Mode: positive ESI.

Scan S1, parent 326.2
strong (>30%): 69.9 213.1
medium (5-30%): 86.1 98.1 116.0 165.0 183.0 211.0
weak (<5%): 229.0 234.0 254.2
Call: Tentative composition C16H28N3O4+. It comes off at 16.3 min.

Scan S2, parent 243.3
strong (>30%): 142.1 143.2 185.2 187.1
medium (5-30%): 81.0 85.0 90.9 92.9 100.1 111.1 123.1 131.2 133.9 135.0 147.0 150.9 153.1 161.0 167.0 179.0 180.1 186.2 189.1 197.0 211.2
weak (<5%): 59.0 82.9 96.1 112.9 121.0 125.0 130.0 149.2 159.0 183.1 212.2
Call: Tentative composition C16H36N+. What was isolated is the M+1 isotope of that ion. It comes off at 22.6 min.

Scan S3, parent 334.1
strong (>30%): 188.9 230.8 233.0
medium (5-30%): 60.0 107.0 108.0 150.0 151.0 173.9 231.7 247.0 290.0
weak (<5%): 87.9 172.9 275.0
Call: Reads as inorganic or metal-containing ion. Estimated probability 0.65. It comes off at 20.9 min.

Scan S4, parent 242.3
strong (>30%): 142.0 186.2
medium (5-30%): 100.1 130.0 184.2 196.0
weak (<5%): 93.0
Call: Tentative composition C16H36N+. It comes off at 22.7 min.

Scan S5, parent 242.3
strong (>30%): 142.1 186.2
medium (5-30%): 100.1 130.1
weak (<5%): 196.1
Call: Tentative composition C16H36N+. It comes off at 22.2 min.

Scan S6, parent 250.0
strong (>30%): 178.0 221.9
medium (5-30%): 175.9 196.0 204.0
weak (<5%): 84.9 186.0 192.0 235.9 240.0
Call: Reads as inorganic or metal-containing ion. Estimated probability 0.65. It comes off at 19.9 min.

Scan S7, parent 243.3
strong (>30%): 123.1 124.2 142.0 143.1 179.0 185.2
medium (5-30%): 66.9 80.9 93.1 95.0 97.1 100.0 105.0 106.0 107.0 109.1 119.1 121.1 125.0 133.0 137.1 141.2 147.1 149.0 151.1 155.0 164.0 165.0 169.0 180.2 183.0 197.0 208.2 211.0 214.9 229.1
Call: Tentative composition C16H36N+. What was isolated is the M+1 isotope of that ion. It comes off at 23.4 min.

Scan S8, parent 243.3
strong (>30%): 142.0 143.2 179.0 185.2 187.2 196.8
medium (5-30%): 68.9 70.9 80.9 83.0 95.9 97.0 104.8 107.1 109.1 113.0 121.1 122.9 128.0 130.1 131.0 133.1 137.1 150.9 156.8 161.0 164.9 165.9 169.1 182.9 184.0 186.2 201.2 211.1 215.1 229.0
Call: Tentative composition C16H36N+. What was isolated is the M+1 isotope of that ion. It comes off at 24.3 min.

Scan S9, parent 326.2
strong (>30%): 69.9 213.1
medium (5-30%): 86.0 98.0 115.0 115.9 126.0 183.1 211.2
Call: Ion C16H28N3O4+, likely [M+H]+ of C16H27N3O4; structure open. Estimated probability 0.74. It comes off at 18.0 min.
Structure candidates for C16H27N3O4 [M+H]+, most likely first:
- Ile-Pro-Pro, CCC(C)C(N)C(=O)N1CCCC1C(=O)N1CCCC1C(=O)O 46%
- Leu-Pro-Pro, CC(C)CC(N)C(=O)N1CCCC1C(=O)N1CCCC1C(=O)O 13%
- something else 41%

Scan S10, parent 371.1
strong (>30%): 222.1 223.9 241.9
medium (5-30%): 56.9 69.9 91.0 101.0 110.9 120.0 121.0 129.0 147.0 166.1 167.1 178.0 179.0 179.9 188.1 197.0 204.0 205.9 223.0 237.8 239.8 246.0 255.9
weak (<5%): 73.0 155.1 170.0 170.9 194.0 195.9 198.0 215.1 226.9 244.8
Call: Reads as inorganic or metal-containing ion. Estimated probability 0.65. It comes off at 19.7 min.

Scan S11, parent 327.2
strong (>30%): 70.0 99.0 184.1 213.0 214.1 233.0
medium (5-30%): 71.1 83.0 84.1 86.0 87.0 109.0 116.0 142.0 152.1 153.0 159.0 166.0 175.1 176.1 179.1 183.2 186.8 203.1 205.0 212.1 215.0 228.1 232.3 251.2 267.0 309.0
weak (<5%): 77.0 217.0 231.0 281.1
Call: Tentative composition C16H28N3O4+. What was isolated is the M+1 isotope of that ion. It comes off at 20.5 min.

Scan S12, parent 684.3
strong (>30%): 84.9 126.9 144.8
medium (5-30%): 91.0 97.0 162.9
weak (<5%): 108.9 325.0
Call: Tentative composition C24H46NO21+. It comes off at 18.0 min.

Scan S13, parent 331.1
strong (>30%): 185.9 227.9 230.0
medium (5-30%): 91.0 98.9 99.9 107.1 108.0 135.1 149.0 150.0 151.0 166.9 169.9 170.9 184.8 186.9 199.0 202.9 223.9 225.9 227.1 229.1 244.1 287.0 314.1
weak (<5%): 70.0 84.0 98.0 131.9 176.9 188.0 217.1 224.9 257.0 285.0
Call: Reads as inorganic or metal-containing ion. Estimated probability 0.65. It comes off at 21.2 min.

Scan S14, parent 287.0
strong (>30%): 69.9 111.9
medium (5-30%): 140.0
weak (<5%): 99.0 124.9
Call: Reads as inorganic or metal-containing ion. Estimated probability 0.65. It comes off at 23.4 min.

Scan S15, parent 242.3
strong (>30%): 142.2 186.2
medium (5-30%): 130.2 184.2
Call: Tentative composition C16H36N+. It comes off at 21.7 min.

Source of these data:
Source given for the study: grassland soil
MS platform: Orbitrap Fusion
Preparation in this study: Soil extracted with water; analysed by LC-MS on an Orbitrap Fusion.
Study design: Water extract of grassland soil from a prairie biological station was analysed by LC-MS as a tutorial dataset.
Setting: prairie grassland
Extract: water
Method: Orbitrap Fusion
Material: soil
Study: Konza Prairie soil LCMS analysis
Keywords: soil, metals, grassland
MassIVE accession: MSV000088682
